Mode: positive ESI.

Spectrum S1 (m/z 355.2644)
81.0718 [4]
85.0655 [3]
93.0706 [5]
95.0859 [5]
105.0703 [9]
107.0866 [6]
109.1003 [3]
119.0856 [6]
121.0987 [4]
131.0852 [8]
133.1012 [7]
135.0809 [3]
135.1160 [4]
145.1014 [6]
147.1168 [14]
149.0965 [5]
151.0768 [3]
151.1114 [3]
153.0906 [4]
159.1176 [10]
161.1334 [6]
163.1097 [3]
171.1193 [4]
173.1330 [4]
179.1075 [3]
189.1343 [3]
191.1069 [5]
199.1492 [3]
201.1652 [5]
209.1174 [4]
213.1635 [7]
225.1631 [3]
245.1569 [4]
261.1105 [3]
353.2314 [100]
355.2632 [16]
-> Ion formula probably C24H35O2+. Some main peaks are unassigned, so the spectrum may be mixed. It comes off at 5.2 min.

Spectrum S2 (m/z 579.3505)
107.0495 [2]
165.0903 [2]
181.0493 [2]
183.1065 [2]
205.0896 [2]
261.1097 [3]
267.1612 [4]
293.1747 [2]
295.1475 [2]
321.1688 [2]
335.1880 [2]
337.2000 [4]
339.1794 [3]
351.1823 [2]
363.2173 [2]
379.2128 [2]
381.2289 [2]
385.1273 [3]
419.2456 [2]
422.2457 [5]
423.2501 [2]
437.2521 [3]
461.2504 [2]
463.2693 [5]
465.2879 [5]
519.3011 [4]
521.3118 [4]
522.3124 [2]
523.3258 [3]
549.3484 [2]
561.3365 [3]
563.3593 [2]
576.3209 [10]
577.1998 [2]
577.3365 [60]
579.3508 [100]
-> Ion formula probably C30H52NaO9+. It comes off at 5.2 min.

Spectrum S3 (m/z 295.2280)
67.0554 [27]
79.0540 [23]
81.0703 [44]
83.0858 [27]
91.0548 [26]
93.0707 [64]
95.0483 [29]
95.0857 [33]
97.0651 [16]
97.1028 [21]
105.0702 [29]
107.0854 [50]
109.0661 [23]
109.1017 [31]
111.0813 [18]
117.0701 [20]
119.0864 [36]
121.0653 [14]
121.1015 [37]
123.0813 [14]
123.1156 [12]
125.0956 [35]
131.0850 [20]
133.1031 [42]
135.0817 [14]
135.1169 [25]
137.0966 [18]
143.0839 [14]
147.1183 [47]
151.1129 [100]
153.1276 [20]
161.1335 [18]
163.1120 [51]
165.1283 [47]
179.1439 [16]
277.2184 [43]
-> Likely formula C18H30O3 ([M+H]+, ion C18H31O3+). Confidence 0.78. It comes off at 5.2 min.
Peaks:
- 277.2184 = C18H29O2+ (loss of H2O)
- 179.1439 = C12H19O+
- 165.1283 = C11H17O+
- 163.1120 = C11H15O+
- 161.1335 = C12H17+
- 153.1276 = C10H17O+
- 151.1129 = C10H15O+
- 147.1183 = C11H15+
- 137.0966 = C9H13O+
- 135.1169 = C10H15+
- 135.0817 = C9H11O+
- 133.1031 = C10H13+
- 131.0850 = C10H11+
- 125.0956 = C8H13O+
- 123.0813 = C8H11O+
- 121.1015 = C9H13+
- 121.0653 = C8H9O+
- 119.0864 = C9H11+
- 117.0701 = C9H9+
- 111.0813 = C7H11O+
- 109.1017 = C8H13+
- 109.0661 = C7H9O+
- 107.0854 = C8H11+
- 105.0702 = C8H9+
- 97.1028 = C7H13+
- 97.0651 = C6H9O+
- 95.0857 = C7H11+
- 95.0483 = C6H7O+
- 93.0707 = C7H9+
- 91.0548 = C7H7+
- 83.0858 = C6H11+
- 81.0703 = C6H9+
- 79.0540 = C6H7+
- 67.0554 = C5H7+

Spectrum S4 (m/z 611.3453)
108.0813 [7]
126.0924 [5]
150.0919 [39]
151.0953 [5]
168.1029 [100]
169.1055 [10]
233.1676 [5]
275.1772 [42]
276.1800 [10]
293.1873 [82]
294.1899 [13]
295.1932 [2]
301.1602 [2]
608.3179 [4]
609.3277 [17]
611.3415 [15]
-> Likely formula C33H46N4O7 ([M+H]+, ion C33H47N4O7+). Confidence 0.83. It comes off at 5.3 min.
Peaks:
- 611.3415 = C33H47N4O7+ (precursor)
- 293.1873 = C16H25N2O3+
- 275.1772 = C16H23N2O2+
- 233.1676 = C14H21N2O+
- 168.1029 = C9H14NO2+
- 150.0919 = C9H12NO+
- 126.0924 = C7H12NO+
- 108.0813 = C7H10N+

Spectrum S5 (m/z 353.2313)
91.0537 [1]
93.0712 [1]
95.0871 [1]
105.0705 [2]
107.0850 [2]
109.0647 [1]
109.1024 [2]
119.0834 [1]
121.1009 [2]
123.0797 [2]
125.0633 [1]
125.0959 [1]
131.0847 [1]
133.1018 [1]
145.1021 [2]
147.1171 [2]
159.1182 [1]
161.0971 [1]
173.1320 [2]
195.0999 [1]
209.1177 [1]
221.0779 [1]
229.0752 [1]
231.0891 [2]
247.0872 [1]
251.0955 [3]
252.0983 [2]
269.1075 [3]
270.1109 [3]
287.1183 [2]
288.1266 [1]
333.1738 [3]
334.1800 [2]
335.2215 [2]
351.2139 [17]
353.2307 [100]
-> The ion is C18H34NaO5+. It comes off at 5.2 min.

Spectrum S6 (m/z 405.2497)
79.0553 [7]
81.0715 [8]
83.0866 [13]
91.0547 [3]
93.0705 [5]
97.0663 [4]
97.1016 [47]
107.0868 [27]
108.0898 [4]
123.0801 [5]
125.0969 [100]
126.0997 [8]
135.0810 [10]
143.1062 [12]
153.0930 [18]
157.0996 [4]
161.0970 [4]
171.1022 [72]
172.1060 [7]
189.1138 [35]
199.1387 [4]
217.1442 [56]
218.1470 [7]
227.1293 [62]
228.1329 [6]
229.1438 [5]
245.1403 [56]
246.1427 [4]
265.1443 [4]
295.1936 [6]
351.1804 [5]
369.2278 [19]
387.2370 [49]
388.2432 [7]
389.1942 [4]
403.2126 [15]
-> Ion formula probably C20H37O8+. It comes off at 5.3 min.
Peaks:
- 387.2370 = C20H35O7+ (loss of H2O)
- 369.2278 = C20H33O6+ (loss of 2 H2O)
- 295.1936 = C17H27O4+
- 245.1403 = C12H21O5+
- 229.1438 = C12H21O4+
- 227.1293 = C12H19O4+
- 217.1442 = C11H21O4+
- 189.1138 = C9H17O4+
- 171.1022 = C9H15O3+
- 153.0930 = C9H13O2+
- 143.1062 = C8H15O2+
- 135.0810 = C9H11O+
- 125.0969 = C8H13O+
- 123.0801 = C8H11O+
- 107.0868 = C8H11+
- 97.1016 = C7H13+
- 97.0663 = C6H9O+
- 93.0705 = C7H9+
- 83.0866 = C6H11+
- 81.0715 = C6H9+
- 79.0553 = C6H7+

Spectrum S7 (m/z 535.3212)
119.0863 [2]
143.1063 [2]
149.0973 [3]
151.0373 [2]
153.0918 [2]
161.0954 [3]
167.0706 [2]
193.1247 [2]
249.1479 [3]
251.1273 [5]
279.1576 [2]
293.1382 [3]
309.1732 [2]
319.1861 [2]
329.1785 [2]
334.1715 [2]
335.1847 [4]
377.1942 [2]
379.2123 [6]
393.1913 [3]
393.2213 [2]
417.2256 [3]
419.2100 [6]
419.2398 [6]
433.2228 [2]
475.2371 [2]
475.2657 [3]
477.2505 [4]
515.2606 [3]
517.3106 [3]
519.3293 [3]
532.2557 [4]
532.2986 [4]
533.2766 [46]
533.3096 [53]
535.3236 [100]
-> Ion formula probably C30H44N2NaO5+. Another ion of the same compound would help confirm this. It comes off at 5.3 min.

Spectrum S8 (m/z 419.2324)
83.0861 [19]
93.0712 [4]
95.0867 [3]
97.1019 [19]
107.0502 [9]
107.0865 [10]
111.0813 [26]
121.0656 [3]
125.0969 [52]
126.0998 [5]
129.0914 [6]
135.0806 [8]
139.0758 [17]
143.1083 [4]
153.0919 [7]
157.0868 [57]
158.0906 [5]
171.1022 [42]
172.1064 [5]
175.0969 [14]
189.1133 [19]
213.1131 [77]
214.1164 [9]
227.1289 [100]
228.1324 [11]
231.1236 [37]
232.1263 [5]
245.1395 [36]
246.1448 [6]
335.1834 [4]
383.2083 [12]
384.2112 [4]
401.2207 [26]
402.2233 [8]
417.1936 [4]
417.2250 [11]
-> Precursor loses H2O to 401.2207, 2 H2O to 383.2083. Tentative formulas, best first: C20H35O9+ (score 0.63, explains 90%); C21H31N4O5+ (score 0.11, explains 90%). If right, neutral C20H34O9, [M+H]+. Under C20H35O9+: peaks explained: 401.2207 C20H33O8+, 383.2083 C20H31O7+, 245.1395 C12H21O5+, 231.1236 C11H19O5+, 227.1289 C12H19O4+, 213.1131 C11H17O4+, 189.1133 C9H17O4+, 175.0969 C8H15O4+, 171.1022 C9H15O3+, 157.0868 C8H13O3+, 153.0919 C9H13O2+, 143.1083 C8H15O2+, 139.0758 C8H11O2+, 135.0806 C9H11O+, 129.0914 C7H13O2+, 125.0969 C8H13O+, 111.0813 C7H11O+, 107.0865 C8H11+, 107.0502 C7H7O+, 97.1019 C7H13+, 93.0712 C7H9+, 83.0861 C6H11+. It comes off at 5.2 min.

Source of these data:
Organism or sample type: Homo sapiens
Instrument: maXis
Study design: Human fecal samples analysed by untargeted LC-MS metabolomics.
Preparation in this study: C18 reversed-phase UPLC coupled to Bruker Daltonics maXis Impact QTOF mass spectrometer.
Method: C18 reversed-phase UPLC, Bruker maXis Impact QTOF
Material: feces
Dataset: ONR - Human- QTOF
Repository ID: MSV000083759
